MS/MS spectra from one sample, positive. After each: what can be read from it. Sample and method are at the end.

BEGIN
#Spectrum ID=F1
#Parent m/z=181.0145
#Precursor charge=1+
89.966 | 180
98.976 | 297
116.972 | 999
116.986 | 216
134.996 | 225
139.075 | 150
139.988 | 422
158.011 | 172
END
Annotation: Reads as inorganic or metal-containing ion. Confidence 0.80. Elutes at 4.9 min.

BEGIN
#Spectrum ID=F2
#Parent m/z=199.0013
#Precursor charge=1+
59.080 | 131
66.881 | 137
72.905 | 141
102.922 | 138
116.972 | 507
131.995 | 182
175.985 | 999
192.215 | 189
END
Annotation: Reads as inorganic or metal-containing ion. Confidence 0.80. Elutes at 5.0 min.

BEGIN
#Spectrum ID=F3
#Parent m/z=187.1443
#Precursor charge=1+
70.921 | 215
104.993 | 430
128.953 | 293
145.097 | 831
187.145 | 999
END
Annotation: Ion formula probably C9H19N2O2+. The spectrum may be mixed. Elutes at 5.0 min.

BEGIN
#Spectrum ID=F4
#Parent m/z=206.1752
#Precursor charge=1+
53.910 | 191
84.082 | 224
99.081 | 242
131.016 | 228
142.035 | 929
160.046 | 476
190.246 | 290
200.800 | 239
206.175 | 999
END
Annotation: Formula: undetermined. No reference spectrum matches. Elutes at 5.0 min.

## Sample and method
Species: Homo sapiens
Mass spectrometer: Thermo Scientific Q Exactive Orbitrap
This injection: time: 1 month after transplantation; clinical group: secondary progressive multiple sclerosis; material: cerebrospinal fluid; treatment: intracerebroventricular transplantation of allogeneic neural stem cells; method: lipidomics positive mode; time group: FU1
Data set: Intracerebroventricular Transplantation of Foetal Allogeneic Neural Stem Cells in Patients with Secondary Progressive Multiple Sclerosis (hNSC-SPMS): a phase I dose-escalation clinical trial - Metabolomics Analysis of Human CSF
